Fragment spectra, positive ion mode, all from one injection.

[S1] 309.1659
81.0337	157	C5H5O+
82.0653	72	C5H8N+
84.0809	999	C5H10N+
86.0966	94	C5H12N+
96.0444	78	C5H6NO+
110.0602	111	C6H8NO+
111.0442	92	C6H7O2+
112.8959	282
124.9230	70
128.0709	805	C6H10NO2+
130.0866	424	C6H12NO2+ (piece *CCCCC(N)C(=O)O)
130.1231	82	C7H16NO+
147.1130	178	C6H15N2O2+ (piece *NCCCCC(N)C(=O)O)
174.8962	98
196.8689	67
196.8781	346
212.1285	71	C11H18NO3+ (CH7NO4 lost)
212.8520	267
225.1236	738	C11H17N2O3+ (CH8O4 lost)
226.1271	107
240.9533	83
251.1140	129
254.8686	111
258.9636	149
273.1447	472	C12H21N2O5+ (2 H2O lost)
282.8635	768
291.1552	356	C12H23N2O6+ (H2O lost)
309.1659	474	C12H25N2O7+ (precursor)
-> [M+H]+ of C12H24N2O7, probably fructosyl-lysine, NC(CCCCNCC(=O)C(O)C(O)C(O)CO)C(=O)O. Likely class: Carboxylic acids and derivatives. It comes off at 14 s.
Possible structures for C12H24N2O7 [M+H]+ (probability): fructosyl-lysine, NC(CCCCNCC(=O)C(O)C(O)C(O)CO)C(=O)O (0.76); other (0.24)

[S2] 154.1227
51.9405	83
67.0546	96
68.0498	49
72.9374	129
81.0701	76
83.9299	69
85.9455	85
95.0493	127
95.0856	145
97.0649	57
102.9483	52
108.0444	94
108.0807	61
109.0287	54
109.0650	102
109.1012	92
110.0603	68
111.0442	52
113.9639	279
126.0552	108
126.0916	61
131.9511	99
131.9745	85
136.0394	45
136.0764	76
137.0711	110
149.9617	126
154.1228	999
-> Composition C9H16NO+; not identified further. It comes off at 8 s.

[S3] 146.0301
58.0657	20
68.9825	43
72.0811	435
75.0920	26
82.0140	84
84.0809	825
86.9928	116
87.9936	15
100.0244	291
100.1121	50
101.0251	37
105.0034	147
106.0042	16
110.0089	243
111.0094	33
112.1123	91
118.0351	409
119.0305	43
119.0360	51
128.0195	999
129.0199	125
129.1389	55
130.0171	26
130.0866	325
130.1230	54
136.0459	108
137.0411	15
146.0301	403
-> Likely magnesium adduct ion: MgC3H8NO4+. It comes off at 12 s.

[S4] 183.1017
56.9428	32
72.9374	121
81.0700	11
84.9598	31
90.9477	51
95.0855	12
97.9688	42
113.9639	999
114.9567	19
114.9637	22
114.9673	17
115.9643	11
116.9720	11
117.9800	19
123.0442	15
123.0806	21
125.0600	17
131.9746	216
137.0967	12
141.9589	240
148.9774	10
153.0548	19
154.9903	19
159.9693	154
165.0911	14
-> Reads as inorganic or metal-containing ion. It comes off at 6 s.

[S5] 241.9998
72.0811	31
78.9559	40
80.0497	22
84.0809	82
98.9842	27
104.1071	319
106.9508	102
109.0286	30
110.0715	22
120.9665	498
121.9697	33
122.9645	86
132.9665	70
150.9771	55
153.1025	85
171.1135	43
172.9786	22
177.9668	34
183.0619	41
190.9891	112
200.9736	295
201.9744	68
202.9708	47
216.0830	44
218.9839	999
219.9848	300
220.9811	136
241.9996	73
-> Reads as inorganic or metal-containing ion. It comes off at 14 s.

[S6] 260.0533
69.0338	92	C4H5O+
70.0655	311	C4H8N+
72.0811	247	C4H10N+
81.0337	114	C5H5O+
84.0446	122	C4H6NO+
84.0809	967	C5H10N+
85.0285	112	C4H5O2+
86.0966	702	C5H12N+
98.9843	480	H4O4P+
100.0758	168	C5H10NO+
109.0286	299	C6H5O2+
116.0708	184	C5H10NO2+
127.0393	320	C6H7O3+
129.1025	796
130.0502	115	C5H8NO3+
130.0866	624	C6H12NO2+
132.1022	186
143.1182	105
144.0770	103
144.1022	200
147.1131	777
148.0607	83	C5H10NO4+
236.9413	201
242.1389	158
243.1706	114
244.1181	83
254.9521	108
260.0533	999	C6H15NO8P+ (precursor)
-> Ion formula probably C6H15NO8P+. This scan alone may not settle the call. It comes off at 17 s.

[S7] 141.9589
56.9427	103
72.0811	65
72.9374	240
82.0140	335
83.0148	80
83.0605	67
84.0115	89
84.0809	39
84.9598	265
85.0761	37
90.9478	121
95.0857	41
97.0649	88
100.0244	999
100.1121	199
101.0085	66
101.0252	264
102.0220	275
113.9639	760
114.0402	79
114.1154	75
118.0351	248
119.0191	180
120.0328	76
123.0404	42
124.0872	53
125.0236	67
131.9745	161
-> Neutral losses: CO to 113.9639. It comes off at 13 s.

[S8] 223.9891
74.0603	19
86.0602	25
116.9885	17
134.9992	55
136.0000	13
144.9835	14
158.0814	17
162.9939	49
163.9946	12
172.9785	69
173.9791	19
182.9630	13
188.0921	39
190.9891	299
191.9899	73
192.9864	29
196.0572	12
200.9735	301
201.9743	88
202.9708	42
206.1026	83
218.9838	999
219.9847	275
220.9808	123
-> Reads as metal adduct ion. It comes off at 13 s.

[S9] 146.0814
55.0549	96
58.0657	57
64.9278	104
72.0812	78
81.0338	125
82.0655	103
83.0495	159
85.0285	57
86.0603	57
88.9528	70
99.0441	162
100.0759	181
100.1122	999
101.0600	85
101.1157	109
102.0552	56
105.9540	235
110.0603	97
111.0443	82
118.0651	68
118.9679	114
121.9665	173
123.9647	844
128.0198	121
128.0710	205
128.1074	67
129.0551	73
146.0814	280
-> Likely formula C6H11NO3 ([M+H]+, ion C6H12NO3+). Some main peaks are unassigned, so the spectrum may be mixed. It comes off at 5 s.

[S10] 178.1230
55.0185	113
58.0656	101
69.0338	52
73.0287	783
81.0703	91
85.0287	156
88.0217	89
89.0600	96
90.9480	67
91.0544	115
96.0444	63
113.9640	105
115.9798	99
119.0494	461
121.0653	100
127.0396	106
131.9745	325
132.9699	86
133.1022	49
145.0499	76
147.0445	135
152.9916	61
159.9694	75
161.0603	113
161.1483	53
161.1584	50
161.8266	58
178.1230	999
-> Ion formula probably C11H16NO+. It comes off at 11 s.

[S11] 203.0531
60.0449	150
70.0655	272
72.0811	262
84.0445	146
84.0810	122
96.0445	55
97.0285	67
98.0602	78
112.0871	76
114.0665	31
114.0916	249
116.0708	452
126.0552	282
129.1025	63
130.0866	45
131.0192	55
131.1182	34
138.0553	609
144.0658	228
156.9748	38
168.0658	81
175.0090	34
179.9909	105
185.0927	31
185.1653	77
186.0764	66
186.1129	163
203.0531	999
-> Fragments with one fitting formula: 138.0553 C7H8NO2+, 126.0552 C6H8NO2+, 98.0602 C5H8NO+, 96.0445 C5H6NO+, 84.0445 C4H6NO+, 60.0449 C2H6NO+. It comes off at 15 s.

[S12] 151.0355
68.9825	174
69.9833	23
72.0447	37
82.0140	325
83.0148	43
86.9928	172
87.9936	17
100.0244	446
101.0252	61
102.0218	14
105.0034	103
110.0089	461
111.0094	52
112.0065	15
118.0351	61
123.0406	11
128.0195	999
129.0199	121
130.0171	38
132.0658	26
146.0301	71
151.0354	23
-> Likely magnesium adduct ion: MgC5H7N2O2+. It comes off at 14 s.

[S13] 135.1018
53.0392	41	C4H5+ (C2H10O3 lost)
55.9349	132
59.0498	43	C3H7O+ (C3H8O2 lost)
63.0852	34
71.0294	48
73.0287	147	C3H5O2+ (C3H10O lost)
73.0651	999	C4H9O+ (C2H6O2 lost)
74.0685	42
79.0544	43
81.0701	49	C6H9+ (3 H2O lost)
82.1094	40
84.9598	52
89.0598	190	C4H9O2+ (C2H6O lost)
90.9478	53
91.0543	252
93.0700	43
107.0857	45
118.0352	99
118.0652	82
-> Likely formula C6H14O3 ([M+H]+, ion C6H15O3+). Likely class: Organooxygen compounds. This scan alone may not settle the call. It comes off at 12 s.

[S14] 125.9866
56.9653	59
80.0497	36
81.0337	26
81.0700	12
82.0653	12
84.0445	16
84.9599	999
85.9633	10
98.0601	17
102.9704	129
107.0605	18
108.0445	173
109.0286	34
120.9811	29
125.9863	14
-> Likely calcium adduct ion: CaC3H4NO2+. It comes off at 10 s.

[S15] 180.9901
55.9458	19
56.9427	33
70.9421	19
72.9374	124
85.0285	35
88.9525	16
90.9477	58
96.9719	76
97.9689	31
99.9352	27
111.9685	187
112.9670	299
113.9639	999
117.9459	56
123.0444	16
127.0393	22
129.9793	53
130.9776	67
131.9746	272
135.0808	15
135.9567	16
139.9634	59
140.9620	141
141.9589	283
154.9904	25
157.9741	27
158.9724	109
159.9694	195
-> Reads as inorganic or metal-containing ion. It comes off at 12 s.

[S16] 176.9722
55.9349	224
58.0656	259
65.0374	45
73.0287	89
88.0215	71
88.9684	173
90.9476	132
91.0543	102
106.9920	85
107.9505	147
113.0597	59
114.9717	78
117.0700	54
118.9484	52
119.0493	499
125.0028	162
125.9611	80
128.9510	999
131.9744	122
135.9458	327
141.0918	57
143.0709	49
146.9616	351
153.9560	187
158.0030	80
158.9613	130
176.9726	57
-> Reads as inorganic or metal-containing ion. It comes off at 7 s.

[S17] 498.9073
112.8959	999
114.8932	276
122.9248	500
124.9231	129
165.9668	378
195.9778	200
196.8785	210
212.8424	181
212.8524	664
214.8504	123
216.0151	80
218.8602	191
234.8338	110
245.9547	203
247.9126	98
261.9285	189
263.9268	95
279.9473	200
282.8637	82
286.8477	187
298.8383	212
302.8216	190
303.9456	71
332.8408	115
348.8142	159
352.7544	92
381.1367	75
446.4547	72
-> Reads as inorganic or metal-containing ion. It comes off at 14 s.

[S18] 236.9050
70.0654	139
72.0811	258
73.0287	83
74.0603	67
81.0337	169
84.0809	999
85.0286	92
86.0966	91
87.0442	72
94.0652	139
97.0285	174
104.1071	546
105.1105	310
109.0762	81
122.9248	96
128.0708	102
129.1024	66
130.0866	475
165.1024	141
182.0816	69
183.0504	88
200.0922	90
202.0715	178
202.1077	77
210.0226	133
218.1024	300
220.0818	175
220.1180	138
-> No confident match or formula. It comes off at 15 s.

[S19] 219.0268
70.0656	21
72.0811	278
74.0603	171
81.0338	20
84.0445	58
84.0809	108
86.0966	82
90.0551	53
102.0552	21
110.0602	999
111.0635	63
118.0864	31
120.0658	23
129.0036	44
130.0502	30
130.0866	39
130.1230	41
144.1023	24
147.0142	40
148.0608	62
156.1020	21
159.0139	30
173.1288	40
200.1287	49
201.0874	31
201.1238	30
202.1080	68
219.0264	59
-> Fragments with one fitting formula: 90.0551 C3H8NO2+, 84.0445 C4H6NO+, 74.0603 C3H8NO+. It comes off at 16 s.

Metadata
Organism: Homo sapiens
MS platform: Q Exactive
Study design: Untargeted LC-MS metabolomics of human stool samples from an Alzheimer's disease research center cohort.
Material: stool
Data set: U19 Stanford ADRC Samples
Tags: metabolomics, stool samples
